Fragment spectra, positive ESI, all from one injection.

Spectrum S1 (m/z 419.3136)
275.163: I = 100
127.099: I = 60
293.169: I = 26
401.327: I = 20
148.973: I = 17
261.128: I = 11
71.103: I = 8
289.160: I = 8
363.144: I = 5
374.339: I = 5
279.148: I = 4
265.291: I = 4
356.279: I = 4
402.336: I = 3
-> Tentative composition C26H43O4+. Much of the strong signal is not assigned to this ion. Retention 40.5 min.

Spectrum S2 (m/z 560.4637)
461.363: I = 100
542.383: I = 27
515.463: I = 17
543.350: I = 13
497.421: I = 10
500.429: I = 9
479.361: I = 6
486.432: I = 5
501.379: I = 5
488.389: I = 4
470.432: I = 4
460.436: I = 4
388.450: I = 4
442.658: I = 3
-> Formula candidates: C35H62NO4+, score 0.23. Retention 42.4 min.

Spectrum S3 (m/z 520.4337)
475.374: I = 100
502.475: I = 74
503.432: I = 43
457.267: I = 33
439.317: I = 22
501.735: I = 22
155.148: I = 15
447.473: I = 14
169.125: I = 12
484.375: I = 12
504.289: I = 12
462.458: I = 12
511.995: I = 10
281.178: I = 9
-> Tentative composition C32H58NO4+. Much of the strong signal is not assigned to this ion. Retention 40.4 min.

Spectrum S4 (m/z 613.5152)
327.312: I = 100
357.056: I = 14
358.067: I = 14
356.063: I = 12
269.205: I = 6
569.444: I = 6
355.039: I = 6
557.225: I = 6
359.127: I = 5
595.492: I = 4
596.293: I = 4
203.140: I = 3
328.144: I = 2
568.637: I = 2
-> Tentative composition C40H69O4+. A better scan would help confirm this. Much of the strong signal is not assigned to this ion. Retention 41.0 min.

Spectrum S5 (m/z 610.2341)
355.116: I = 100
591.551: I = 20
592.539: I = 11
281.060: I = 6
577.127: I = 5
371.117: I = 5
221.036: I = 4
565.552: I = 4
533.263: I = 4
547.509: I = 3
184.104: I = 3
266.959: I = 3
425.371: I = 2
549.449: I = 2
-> Likely siloxane background ion. A better scan would help confirm this. (p = 0.93). Retention 41.4 min.

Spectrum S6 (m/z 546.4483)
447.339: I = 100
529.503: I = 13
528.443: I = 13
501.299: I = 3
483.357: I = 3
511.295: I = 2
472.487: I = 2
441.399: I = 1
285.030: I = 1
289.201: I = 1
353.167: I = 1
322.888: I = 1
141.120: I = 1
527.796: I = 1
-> Tentative composition C34H60NO4+. A better scan would help confirm this. Retention 40.4 min.

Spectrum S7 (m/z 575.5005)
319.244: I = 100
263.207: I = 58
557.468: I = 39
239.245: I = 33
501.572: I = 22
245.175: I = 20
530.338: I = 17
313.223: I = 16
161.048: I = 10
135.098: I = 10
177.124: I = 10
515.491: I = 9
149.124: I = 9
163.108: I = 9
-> Composition C37H67O4+; not identified further. A better scan would help confirm this. Much of the strong signal is not assigned to this ion. Retention 41.3 min.

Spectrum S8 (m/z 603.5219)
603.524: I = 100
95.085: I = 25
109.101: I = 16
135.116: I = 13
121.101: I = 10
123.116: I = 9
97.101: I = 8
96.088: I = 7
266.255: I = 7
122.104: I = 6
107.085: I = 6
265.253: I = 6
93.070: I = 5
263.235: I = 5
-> Tentative composition C39H69O4+. Retention 40.3 min.

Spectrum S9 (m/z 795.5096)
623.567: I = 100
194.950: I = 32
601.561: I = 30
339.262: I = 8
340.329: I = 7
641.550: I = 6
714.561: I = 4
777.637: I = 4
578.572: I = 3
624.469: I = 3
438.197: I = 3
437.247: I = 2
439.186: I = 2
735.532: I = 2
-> Tentative composition C44H76O10P+. A better scan would help confirm this. Retention 40.3 min.

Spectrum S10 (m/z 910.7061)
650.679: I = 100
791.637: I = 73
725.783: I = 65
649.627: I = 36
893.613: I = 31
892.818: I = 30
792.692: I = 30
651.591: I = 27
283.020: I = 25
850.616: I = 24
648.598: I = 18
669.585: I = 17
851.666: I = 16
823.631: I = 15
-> Tentative composition C56H96NO8+. This ion alone may not settle the call. Retention 40.0 min.

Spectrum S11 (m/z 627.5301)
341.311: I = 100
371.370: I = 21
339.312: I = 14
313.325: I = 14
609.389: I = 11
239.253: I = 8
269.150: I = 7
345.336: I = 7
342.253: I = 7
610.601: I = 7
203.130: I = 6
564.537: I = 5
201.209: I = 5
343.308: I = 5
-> Composition C41H71O4+; not identified further. A better scan would help confirm this. Much of the strong signal is not assigned to this ion. Retention 42.2 min.

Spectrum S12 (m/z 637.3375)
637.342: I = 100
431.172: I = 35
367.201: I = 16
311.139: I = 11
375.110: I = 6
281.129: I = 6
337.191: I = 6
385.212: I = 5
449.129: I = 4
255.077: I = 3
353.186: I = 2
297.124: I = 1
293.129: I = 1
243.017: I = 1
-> Formula candidates: C34H55O7P2+, score 0.62. The first would be C34H54O7P2 as [M+H]+. If C34H55O7P2+: assigned ions: 431.172 C20H33O6P2+, 375.110 C16H25O6P2+, 367.201 C20H32O4P+, 353.186 C19H30O4P+, 337.191 C19H30O3P+, 311.139 C16H24O4P+, 281.129 C15H22O3P+, 255.077 C12H16O4P+. Retention 40.8 min.

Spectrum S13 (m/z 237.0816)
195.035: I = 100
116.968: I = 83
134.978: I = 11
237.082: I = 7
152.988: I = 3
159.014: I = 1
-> Probably not a sample metabolite as such: calcium adduct ion, CaC8H21O3S+. (p = 0.93). Retention 40.7 min.

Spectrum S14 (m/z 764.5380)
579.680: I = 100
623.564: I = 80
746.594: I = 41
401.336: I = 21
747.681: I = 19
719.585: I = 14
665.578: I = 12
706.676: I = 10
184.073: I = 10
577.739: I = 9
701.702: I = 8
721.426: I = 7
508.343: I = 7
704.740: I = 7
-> Tentative composition C40H79NO10P+. Much of the strong signal is not assigned to this ion. Retention 40.2 min.

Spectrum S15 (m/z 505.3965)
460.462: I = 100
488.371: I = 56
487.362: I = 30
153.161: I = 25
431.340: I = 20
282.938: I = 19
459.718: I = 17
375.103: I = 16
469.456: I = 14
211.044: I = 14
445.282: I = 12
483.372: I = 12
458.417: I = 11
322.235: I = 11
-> Tentative composition C30H53N2O4+. Much of the strong signal is not assigned to this ion. Retention 40.1 min.

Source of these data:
Species: Mus musculus
Acquired on: LTQ Orbitrap Velos Pro
Study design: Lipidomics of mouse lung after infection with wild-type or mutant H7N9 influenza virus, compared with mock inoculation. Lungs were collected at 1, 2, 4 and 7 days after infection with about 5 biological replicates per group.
This injection: material: lung; time: 4 days; method: lipidomics LC-MS/MS positive mode, LTQ Orbitrap Velos Pro
Dataset: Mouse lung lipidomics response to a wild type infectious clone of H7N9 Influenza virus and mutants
